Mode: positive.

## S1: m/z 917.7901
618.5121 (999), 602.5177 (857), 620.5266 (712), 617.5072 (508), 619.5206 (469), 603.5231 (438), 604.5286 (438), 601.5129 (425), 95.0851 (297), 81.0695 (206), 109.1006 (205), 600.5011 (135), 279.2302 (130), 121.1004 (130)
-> Tentative composition C56H105N2O7+. Another ion of the same compound would help confirm this. (p = 0.67). tR 830 s. Energy setting: 27.
Annotated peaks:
- m/z 619.5206 C34H71N2O7+
- m/z 604.5286 C38H70NO4+
- m/z 603.5231 C34H71N2O6+
- m/z 279.2302 C18H31O2+
- m/z 121.1004 C9H13+
- m/z 109.1006 C8H13+
- m/z 95.0851 C7H11+
- m/z 81.0695 C6H9+

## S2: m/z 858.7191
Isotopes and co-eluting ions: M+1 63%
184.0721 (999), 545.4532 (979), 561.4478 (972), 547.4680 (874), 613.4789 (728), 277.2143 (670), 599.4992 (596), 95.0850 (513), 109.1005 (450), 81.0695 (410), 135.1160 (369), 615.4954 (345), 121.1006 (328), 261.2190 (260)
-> Low-mass fragments fit 135.1160 C10H15+, 121.1006 C9H13+, 109.1005 C8H13+, 95.0850 C7H11+, 81.0695 C6H9+. tR 793 s. Energy setting: 27.

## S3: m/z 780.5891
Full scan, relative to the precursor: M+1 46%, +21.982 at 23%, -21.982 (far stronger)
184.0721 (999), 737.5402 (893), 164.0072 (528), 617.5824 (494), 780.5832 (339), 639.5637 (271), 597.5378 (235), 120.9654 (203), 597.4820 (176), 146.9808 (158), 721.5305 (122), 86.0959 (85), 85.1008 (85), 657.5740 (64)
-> Tentative composition C43H84NNaO7P+. Another ion of the same compound would help confirm this. (p = 0.83). tR 766 s. Energy setting: 27.
Annotated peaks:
- m/z 780.5832 precursor
- m/z 737.5402 C41H79NaO7P+ loss of C2H5N
- m/z 657.5740 C41H78NaO4+ loss of C2H6NO3P
- m/z 639.5637 C41H76NaO3+ loss of C2H8NO4P
- m/z 164.0072 C2H8NNaO4P+
- m/z 146.9808 C2H5NaO4P+
- m/z 86.0959 C5H12N+
- m/z 85.1008 C6H13+

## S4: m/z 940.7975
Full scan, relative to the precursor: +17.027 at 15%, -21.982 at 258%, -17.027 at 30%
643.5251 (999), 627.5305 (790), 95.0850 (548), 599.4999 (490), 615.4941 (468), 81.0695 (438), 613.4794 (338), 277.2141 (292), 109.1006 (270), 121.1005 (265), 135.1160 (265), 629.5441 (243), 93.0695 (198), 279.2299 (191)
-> Low-mass fragments fit 135.1160 C10H15+, 121.1005 C9H13+, 109.1006 C8H13+, 95.0850 C7H11+, 93.0695 C7H9+, 81.0695 C6H9+. tR 831 s. Energy setting: 27.

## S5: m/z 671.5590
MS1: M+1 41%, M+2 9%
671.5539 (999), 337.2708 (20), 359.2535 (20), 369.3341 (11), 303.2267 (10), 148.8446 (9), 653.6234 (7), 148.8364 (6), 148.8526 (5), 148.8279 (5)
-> Likely formula C41H76O5 ([M+Na]+, ion C41H76NaO5+). Class: Glycerolipids. (p = 0.94). tR 788 s. Energy setting: 27.
Annotated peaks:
- m/z 671.5539 precursor
- m/z 369.3341 C23H45O3+
- m/z 303.2267 C18H32NaO2+

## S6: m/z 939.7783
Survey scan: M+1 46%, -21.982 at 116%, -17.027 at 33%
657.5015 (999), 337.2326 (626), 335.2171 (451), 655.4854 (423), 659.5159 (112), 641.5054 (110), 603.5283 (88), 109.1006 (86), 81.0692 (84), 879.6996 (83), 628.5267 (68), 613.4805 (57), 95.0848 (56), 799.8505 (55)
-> Low-mass fragments fit 109.1006 C8H13+, 95.0848 C7H11+, 81.0692 C6H9+. tR 819 s. Energy setting: 27.

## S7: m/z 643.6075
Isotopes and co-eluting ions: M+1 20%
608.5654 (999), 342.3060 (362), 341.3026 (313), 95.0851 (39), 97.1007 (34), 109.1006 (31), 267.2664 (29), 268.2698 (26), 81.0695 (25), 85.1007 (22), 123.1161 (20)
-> The ion is C39H80NO5+. What was isolated is the M+1 isotope of that ion. tR 805 s. Energy setting: 27.

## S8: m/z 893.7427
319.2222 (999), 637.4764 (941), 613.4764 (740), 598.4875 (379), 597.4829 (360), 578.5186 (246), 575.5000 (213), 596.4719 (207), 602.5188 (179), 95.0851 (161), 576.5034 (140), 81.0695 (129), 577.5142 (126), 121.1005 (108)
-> The ion is C57H98NO6+. Class: Glycerolipids. What was isolated is the M+1 isotope of that ion. (p = 0.90) The spectrum may be mixed. tR 832 s. Energy setting: 27.

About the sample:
Sample origin: Helicoverpa armigera
Instrument: Thermo Fusion Tribrid Orbitrap
Study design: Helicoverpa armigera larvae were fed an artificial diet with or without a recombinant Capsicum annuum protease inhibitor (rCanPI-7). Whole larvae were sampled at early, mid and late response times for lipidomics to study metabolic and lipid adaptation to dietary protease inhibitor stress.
Run details: time: mid response (12-24 h); treatment: artificial diet (control); method: positive mode; medium: artificial diet; material: whole larvae
Study: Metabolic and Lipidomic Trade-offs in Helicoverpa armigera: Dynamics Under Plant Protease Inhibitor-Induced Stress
